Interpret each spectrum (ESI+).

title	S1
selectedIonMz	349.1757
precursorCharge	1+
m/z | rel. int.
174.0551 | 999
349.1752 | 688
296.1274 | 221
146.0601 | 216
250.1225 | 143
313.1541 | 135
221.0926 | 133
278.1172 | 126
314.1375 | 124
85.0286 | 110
Peaks explained: 296.1274 C18H18NO3+, 250.1225 C17H16NO+, 174.0551 C10H8NO2+, 146.0601 C9H8NO+. Tentative composition C18H25N2O5+. Confidence 0.63. It comes off at 2.3 min.

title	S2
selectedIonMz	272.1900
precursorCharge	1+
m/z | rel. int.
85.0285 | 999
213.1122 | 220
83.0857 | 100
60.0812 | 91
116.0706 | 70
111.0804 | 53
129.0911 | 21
Low-mass fragments fit 83.0857 C6H11+, 60.0812 C3H10N+. It comes off at 2.3 min.

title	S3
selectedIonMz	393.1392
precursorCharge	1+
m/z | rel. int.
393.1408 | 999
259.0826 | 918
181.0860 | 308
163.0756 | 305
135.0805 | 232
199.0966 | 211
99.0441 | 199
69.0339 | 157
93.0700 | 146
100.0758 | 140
Fragments: 199.0966 C10H15O4+, 181.0860 C10H13O3+, 163.0756 C10H11O2+, 135.0805 C9H11O+, 99.0441 C5H7O2+, 69.0339 C4H5O+. Ion C17H21N4O7+, likely [M+H]+ of C17H20N4O7; structure open. Confidence 0.77. It comes off at 2.3 min.
Ranked candidates for C17H20N4O7 [M+H]+: Cc1cc2nc3c(=O)[nH]c(=O)nc-3n(CC(O)C(O)C(O)CO)c2cc1CO 0.06 | Riboflavol, Cc1cc2nc3c(=O)n(O)c(=O)nc-3n(CC(O)C(O)C(O)CO)c2cc1C 0.05 | Cc1cc2c(nc3c(=O)[nH]c(=O)nc-3n2CC(O)C(O)C(O)CO)c(O)c1C (in silico) 0.03 | not listed 0.86

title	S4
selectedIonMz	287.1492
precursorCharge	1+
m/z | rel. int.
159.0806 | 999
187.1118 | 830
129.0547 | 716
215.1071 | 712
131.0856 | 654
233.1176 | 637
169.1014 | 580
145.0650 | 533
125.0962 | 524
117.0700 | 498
Main product ions: 187.1118 C13H15O+, 159.0806 C11H11O+, 129.0547 C6H9O3+. Ion C14H23O6+, likely [M+H]+ of C14H22O6; structure open. Confidence 0.84. It comes off at 2.3 min.

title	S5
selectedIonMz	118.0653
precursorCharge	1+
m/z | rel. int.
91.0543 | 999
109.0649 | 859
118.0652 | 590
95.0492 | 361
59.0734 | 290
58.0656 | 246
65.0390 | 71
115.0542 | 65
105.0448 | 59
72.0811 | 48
The ion is C8H8N+. It comes off at 2.4 min.

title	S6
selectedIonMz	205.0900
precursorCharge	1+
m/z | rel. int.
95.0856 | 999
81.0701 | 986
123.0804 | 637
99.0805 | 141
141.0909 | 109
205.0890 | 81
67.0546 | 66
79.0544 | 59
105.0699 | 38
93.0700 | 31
Fragment formulas: 123.0804 C8H11O+, 99.0805 C6H11O+, 95.0856 C7H11+, 81.0701 C6H9+. Tentative composition C9H17O3S+. Confidence 0.51. It comes off at 2.4 min.

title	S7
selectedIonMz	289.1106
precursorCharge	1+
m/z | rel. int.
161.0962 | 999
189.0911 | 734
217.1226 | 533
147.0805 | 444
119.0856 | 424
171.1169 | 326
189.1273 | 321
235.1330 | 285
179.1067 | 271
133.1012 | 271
Low-mass fragments fit 171.1169 C13H15+, 133.1012 C10H13+, 119.0856 C9H11+. It comes off at 2.4 min.

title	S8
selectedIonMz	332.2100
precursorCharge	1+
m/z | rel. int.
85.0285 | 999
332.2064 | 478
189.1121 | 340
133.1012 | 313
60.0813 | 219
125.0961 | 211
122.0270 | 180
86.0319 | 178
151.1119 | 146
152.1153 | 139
Low-mass fragments fit 133.1012 C10H13+, 85.0285 C4H5O2+, 60.0813 C3H10N+. It comes off at 2.4 min.

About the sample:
Sample origin: Homo sapiens
Acquired on: Q Exactive
Material: urine
Extract: methanol
Clinical group: healthy
Method: C18 positive ESI, Q Exactive
Study: Amerindians UrbanizationGradient
